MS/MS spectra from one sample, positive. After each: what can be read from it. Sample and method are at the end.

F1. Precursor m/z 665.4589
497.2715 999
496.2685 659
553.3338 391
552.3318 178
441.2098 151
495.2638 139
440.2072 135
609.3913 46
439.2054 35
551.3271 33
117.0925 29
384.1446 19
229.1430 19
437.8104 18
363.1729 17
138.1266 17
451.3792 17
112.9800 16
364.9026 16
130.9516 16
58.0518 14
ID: Ion formula probably C42H64O4P+. What was isolated is the M+2 isotope of that ion. Retention 11.0 min.

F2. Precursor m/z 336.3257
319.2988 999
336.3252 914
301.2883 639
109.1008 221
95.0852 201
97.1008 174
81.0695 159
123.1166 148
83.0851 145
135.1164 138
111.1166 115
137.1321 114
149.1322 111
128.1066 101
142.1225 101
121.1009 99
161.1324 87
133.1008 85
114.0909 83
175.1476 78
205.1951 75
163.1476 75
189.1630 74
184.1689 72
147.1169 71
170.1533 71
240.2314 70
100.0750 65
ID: Composition C22H42NO+; not identified further. (p = 0.99). Retention 11.1 min.
Fragment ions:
  336.3252 C22H42NO+ precursor
  319.2988 C22H39O+ (NH3 lost)
  301.2883 C22H37+ (H2O + NH3 lost)
  240.2314 C15H30NO+ (C7H12 lost)
  205.1951 C15H25+
  184.1689 C11H22NO+
  175.1476 C13H19+
  170.1533 C10H20NO+
  163.1476 C12H19+
  161.1324 C12H17+
  149.1322 C11H17+
  147.1169 C11H15+
  142.1225 C8H16NO+
  137.1321 C10H17+
  135.1164 C10H15+
  133.1008 C10H13+
  128.1066 C7H14NO+
  123.1166 C9H15+
  121.1009 C9H13+
  114.0909 C6H12NO+
  111.1166 C8H15+
  109.1008 C8H13+
  100.0750 C5H10NO+
  97.1008 C7H13+
  95.0852 C7H11+
  83.0851 C6H11+
  81.0695 C6H9+

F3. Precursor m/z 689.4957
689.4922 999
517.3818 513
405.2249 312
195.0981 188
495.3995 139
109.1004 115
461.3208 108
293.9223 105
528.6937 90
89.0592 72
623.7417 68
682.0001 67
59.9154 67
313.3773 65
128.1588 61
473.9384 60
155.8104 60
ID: Composition C39H70NaO8+; not identified further. This scan alone may not settle the call. Retention 12.2 min.

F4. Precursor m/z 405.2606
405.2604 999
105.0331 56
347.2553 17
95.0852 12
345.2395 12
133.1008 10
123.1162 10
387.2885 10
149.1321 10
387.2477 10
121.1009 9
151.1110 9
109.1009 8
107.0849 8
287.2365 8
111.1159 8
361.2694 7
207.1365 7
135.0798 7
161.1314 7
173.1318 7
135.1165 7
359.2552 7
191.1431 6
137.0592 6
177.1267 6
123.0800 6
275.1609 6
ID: Ion formula probably C22H38NaO5+. (p = 0.80). Retention 9.7 min.
Fragment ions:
  405.2604 C22H38NaO5+ precursor
  359.2552 C21H36NaO3+ (CH2O2 lost)
  347.2553 C20H36NaO3+ (C2H2O2 lost)
  345.2395 C20H34NaO3+ (C2H4O2 lost)
  287.2365 C20H31O+
  275.1609 C15H24NaO3+
  191.1431 C13H19O+
  177.1267 C12H17O+
  173.1318 C13H17+
  161.1314 C12H17+
  151.1110 C10H15O+
  149.1321 C11H17+
  137.0592 C8H9O2+
  135.1165 C10H15+
  135.0798 C9H11O+
  133.1008 C10H13+
  123.1162 C9H15+
  123.0800 C8H11O+
  121.1009 C9H13+
  111.1159 C8H15+
  109.1009 C8H13+
  107.0849 C8H11+
  105.0331 C7H5O+
  95.0852 C7H11+

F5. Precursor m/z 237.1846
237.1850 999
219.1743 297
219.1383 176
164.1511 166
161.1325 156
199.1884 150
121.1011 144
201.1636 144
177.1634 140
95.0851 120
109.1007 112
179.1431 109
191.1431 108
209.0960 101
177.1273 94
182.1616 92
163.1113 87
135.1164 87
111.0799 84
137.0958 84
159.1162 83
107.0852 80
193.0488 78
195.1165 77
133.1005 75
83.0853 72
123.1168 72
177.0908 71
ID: Likely formula C15H24O2 ([M+H]+, ion C15H25O2+). (p = 0.89). Retention 8.7 min.
Fragment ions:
  237.1850 C15H25O2+ precursor
  219.1743 C15H23O+ (H2O lost)
  201.1636 C15H21+ (2 H2O lost)
  191.1431 C13H19O+ (C2H6O lost)
  179.1431 C12H19O+ (C3H6O lost)
  177.1634 C13H21+ (C2H4O2 lost)
  177.1273 C12H17O+ (C3H8O lost)
  163.1113 C11H15O+ (C4H10O lost)
  161.1325 C12H17+ (C3H8O2 lost)
  159.1162 C12H15+ (C3H10O2 lost)
  137.0958 C9H13O+
  135.1164 C10H15+
  133.1005 C10H13+
  123.1168 C9H15+
  121.1011 C9H13+
  111.0799 C7H11O+
  109.1007 C8H13+
  107.0852 C8H11+
  95.0851 C7H11+
  83.0853 C6H11+

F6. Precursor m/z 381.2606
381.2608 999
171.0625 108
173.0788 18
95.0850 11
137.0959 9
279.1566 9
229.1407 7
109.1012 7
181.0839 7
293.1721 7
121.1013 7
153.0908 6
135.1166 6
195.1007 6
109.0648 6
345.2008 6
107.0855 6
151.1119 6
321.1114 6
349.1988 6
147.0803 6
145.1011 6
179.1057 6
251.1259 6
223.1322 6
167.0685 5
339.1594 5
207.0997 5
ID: Ion formula probably C20H38NaO5+. (p = 0.57). Retention 8.6 min.
Fragment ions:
  381.2608 C20H38NaO5+ precursor
  293.1721 C15H26NaO4+ (C5H12O lost)
  279.1566 C14H24NaO4+
  251.1259 C12H20NaO4+
  229.1407 C10H22NaO4+
  207.0997 C10H16NaO3+
  195.1007 C11H15O3+
  181.0839 C8H14NaO3+
  179.1057 C11H15O2+
  173.0788 C6H14NaO4+
  171.0625 C6H12NaO4+
  167.0685 C7H12NaO3+
  153.0908 C9H13O2+
  151.1119 C10H15O+
  147.0803 C10H11O+
  145.1011 C11H13+
  137.0959 C9H13O+
  135.1166 C10H15+
  121.1013 C9H13+
  109.1012 C8H13+
  109.0648 C7H9O+
  107.0855 C8H11+
  95.0850 C7H11+

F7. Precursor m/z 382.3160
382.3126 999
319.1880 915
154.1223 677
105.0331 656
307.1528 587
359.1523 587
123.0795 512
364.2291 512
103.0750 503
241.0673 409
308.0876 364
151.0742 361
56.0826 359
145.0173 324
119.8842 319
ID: Ion formula probably C19H44NO6+. This ion alone may not settle the call. Retention 8.9 min.

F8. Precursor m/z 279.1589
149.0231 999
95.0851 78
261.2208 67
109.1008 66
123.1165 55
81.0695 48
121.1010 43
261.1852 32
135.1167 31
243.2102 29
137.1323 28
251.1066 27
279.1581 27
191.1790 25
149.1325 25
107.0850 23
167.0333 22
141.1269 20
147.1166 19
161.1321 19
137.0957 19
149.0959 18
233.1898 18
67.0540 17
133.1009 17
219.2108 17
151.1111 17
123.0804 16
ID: Likely formula C16H22O4 ([M+H]+, ion C16H23O4+). Likely class: Benzene and substituted derivatives. (p = 0.94). Retention 9.7 min.
Structure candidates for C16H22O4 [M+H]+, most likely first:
  Dibutyl phthalate, CCCCOC(=O)c1ccccc1C(=O)OCCCC, p=0.30
  Diisobutyl phthalate, CC(C)COC(=O)c1ccccc1C(=O)OCC(C)C, p=0.07
  MEHP, CCCCC(CC)COC(=O)c1ccccc1C(=O)O, p=0.05
  not listed, p=0.58
Fragment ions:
  279.1581 C16H23O4+ precursor
  149.0231 C8H5O3+
  123.1165 C9H15+
  121.1010 C9H13+
  109.1008 C8H13+
  95.0851 C7H11+
  81.0695 C6H9+

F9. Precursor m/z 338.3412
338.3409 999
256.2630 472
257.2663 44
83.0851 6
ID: [M+H]+ of C22H43NO; probably N-cyclohexylhexadecanamide, CCCCCCCCCCCCCCCC(=O)NC1CCCCC1 or a near isomer. Likely class: Fatty Acyls. (p = 0.75). Retention 11.3 min.
Structure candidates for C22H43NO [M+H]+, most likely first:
  N-cyclohexylhexadecanamide, CCCCCCCCCCCCCCCC(=O)NC1CCCCC1, p=0.75
  not listed, p=0.25
Fragment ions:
  338.3409 C22H44NO+ precursor
  256.2630 C16H34NO+ (C6H10 lost)

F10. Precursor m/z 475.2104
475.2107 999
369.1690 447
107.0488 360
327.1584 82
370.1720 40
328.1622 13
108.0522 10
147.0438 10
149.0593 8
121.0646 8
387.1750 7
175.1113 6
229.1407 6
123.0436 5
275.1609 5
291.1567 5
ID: By mass alone: 107.0488 C7H7O+. Formula candidates: C21H35N2O8S+ 0.21. Retention 8.8 min.

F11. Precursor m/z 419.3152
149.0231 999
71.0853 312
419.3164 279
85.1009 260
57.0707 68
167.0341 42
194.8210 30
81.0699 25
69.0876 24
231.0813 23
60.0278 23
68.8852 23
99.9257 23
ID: Formula candidates: C26H43O4+ 0.89. The first would be C26H42O4 as [M+H]+. Assuming C26H43O4+: main product ions: 167.0341 C8H7O4+, 149.0231 C8H5O3+, 85.1009 C6H13+, 71.0853 C5H11+, 57.0707 C4H9+. Retention 11.6 min.

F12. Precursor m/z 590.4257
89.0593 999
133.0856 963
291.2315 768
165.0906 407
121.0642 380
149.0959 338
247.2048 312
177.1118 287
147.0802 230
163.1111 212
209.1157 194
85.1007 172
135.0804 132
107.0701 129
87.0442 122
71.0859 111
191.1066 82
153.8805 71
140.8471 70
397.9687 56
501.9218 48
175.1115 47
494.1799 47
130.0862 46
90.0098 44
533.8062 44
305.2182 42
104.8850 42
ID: Tentatively CCCCCCCCCc1ccc(OCCOCCOCCOCCOCCOCCOCCOCCO)cc1 or a related isomer (C31H56O9, [M+NH4]+). Likely class: Phenol ethers. (p = 0.52). Retention 10.0 min.
Structure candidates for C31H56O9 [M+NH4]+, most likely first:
  CCCCCCCCCc1ccc(OCCOCCOCCOCCOCCOCCOCCOCCO)cc1, p=0.30
  CCCCCCC(C)(C)c1ccc(OCCOCCOCCOCCOCCOCCOCCOCCO)cc1, p=0.20
  not listed, p=0.50
Fragment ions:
  291.2315 C19H31O2+
  247.2048 C17H27O+
  191.1066 C12H15O2+
  175.1115 C12H15O+
  165.0906 C10H13O2+
  163.1111 C11H15O+
  149.0959 C10H13O+
  147.0802 C10H11O+
  135.0804 C9H11O+
  121.0642 C8H9O+
  107.0701 C4H11O3+
  87.0442 C4H7O2+
  85.1007 C6H13+
  71.0859 C5H11+

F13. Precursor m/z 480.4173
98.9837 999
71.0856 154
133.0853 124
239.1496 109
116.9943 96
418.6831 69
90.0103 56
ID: Ion formula probably C26H59NO4P+. (p = 0.50). Retention 12.0 min.
Fragment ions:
  98.9837 H4O4P+
  71.0856 C5H11+

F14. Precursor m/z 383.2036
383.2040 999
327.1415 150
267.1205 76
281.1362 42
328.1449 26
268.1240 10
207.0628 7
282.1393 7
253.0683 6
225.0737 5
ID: Likely Tributyl citrate, CCCCOC(=O)CC(O)(CC(=O)OCCCC)C(=O)OCCCC (C18H32O7, [M+Na]+). Likely class: Carboxylic acids and derivatives. (p = 0.86). Retention 9.7 min.
Structure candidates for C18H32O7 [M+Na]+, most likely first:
  Tributyl citrate, CCCCOC(=O)CC(O)(CC(=O)OCCCC)C(=O)OCCCC, p=0.86
  tris(2-methylpropyl) 2-hydroxypropane-1,2,3-tricarboxylate, CC(C)COC(=O)CC(O)(CC(=O)OCC(C)C)C(=O)OCC(C)C, p=0.06
  not listed, p=0.08
Fragment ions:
  383.2040 C18H32NaO7+ precursor
  327.1415 C14H24NaO7+ (C4H8 lost)
  281.1362 C13H22NaO5+
  267.1205 C12H20NaO5+
  253.0683 C10H14NaO6+
  207.0628 C9H12NaO4+

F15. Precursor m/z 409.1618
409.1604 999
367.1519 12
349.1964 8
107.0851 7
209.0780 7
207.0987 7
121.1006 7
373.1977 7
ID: Ion formula probably C22H26NaO6+. (p = 0.87). Retention 8.6 min.
Fragment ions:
  409.1604 C22H26NaO6+ precursor
  367.1519 C20H24NaO5+ (C2H2O lost)
  209.0780 C9H14NaO4+
  207.0987 C10H16NaO3+
  121.1006 C9H13+
  107.0851 C8H11+

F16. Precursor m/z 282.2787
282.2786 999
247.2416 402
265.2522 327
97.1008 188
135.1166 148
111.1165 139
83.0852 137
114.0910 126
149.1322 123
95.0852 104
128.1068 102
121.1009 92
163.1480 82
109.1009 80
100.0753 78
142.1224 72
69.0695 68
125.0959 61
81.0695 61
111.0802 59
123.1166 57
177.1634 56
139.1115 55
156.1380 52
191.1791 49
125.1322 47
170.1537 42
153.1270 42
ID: Tentatively the lipid FA 18:1 amide (C18H35NO, [M+H]+). (p = 0.53). Retention 10.6 min.
Fragment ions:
  282.2786 C18H36NO+ precursor
  265.2522 C18H33O+ (NH3 lost)
  247.2416 C18H31+ (H2O + NH3 lost)
  170.1537 C10H20NO+
  156.1380 C9H18NO+
  153.1270 C10H17O+
  149.1322 C11H17+
  142.1224 C8H16NO+
  139.1115 C9H15O+
  135.1166 C10H15+
  128.1068 C7H14NO+
  125.1322 C9H17+
  125.0959 C8H13O+
  123.1166 C9H15+
  121.1009 C9H13+
  114.0910 C6H12NO+
  111.1165 C8H15+
  111.0802 C7H11O+
  109.1009 C8H13+
  100.0753 C5H10NO+
  97.1008 C7H13+
  95.0852 C7H11+
  83.0852 C6H11+
  81.0695 C6H9+
  69.0695 C5H9+

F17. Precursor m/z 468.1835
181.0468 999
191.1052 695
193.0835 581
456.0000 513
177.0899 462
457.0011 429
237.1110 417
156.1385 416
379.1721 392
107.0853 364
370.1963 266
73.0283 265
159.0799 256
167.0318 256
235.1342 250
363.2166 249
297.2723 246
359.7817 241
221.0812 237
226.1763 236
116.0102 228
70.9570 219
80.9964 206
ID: By mass alone: 159.0799 C11H11O+, 156.1385 C9H18NO+, 107.0853 C8H11+, 73.0283 C3H5O2+. Retention 9.0 min.

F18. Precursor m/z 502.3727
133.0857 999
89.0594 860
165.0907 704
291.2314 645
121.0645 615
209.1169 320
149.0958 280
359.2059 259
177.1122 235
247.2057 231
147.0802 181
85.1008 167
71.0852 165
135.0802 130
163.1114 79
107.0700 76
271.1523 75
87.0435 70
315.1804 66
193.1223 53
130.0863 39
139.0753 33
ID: Tentatively CCCCCCCCCc1ccc(OCCOCCOCCOCCOCCOCCO)cc1 or a related isomer (C27H48O7, [M+NH4]+). (p = 0.51). Retention 10.0 min.
Structure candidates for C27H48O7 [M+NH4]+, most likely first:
  CCCCCCC(C)(C)c1ccc(OCCOCCOCCOCCOCCOCCO)cc1, p=0.21
  CCCCCCCCCc1ccc(OCCOCCOCCOCCOCCOCCO)cc1, p=0.14
  not listed, p=0.65
Fragment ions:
  359.2059 C18H31O7+
  315.1804 C16H27O6+
  247.2057 C17H27O+
  209.1169 C12H17O3+
  193.1223 C12H17O2+
  165.0907 C10H13O2+
  163.1114 C11H15O+
  149.0958 C10H13O+
  147.0802 C10H11O+
  135.0802 C9H11O+
  121.0645 C8H9O+
  107.0700 C4H11O3+
  87.0435 C4H7O2+
  85.1008 C6H13+
  71.0852 C5H11+

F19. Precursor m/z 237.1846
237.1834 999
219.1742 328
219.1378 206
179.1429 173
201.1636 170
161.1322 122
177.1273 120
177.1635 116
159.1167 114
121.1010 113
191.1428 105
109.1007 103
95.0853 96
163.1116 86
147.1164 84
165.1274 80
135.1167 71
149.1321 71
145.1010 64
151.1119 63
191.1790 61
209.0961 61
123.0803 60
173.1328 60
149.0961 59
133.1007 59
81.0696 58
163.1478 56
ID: Likely formula C15H24O2 ([M+H]+, ion C15H25O2+). (p = 0.82). Retention 8.4 min.
Fragment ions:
  237.1834 C15H25O2+ precursor
  219.1742 C15H23O+ (H2O lost)
  201.1636 C15H21+ (2 H2O lost)
  191.1790 C14H23+ (CH2O2 lost)
  191.1428 C13H19O+ (C2H6O lost)
  179.1429 C12H19O+ (C3H6O lost)
  177.1635 C13H21+ (C2H4O2 lost)
  177.1273 C12H17O+ (C3H8O lost)
  173.1328 C13H17+ (C2H8O2 lost)
  165.1274 C11H17O+ (C4H8O lost)
  163.1478 C12H19+ (C3H6O2 lost)
  163.1116 C11H15O+ (C4H10O lost)
  161.1322 C12H17+ (C3H8O2 lost)
  159.1167 C12H15+ (C3H10O2 lost)
  151.1119 C10H15O+ (C5H10O lost)
  149.1321 C11H17+ (C4H8O2 lost)
  149.0961 C10H13O+ (C5H12O lost)
  147.1164 C11H15+ (C4H10O2 lost)
  135.1167 C10H15+
  133.1007 C10H13+
  123.0803 C8H11O+
  121.1010 C9H13+
  109.1007 C8H13+
  95.0853 C7H11+
  81.0696 C6H9+

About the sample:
Source given for the study: environmental samples
MS platform: LTQ Orbitrap Elite
Preparation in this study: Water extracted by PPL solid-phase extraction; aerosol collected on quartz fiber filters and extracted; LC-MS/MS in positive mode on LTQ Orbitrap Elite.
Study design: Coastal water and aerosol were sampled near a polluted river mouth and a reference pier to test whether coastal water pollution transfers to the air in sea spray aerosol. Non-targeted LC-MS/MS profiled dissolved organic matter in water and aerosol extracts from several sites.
Run details: latitude and longitude as deposited: 32.87 N, 117.25 W; setting: coastal air; method: LC-MS/MS positive mode, LTQ Orbitrap Elite; material: aerosol
Data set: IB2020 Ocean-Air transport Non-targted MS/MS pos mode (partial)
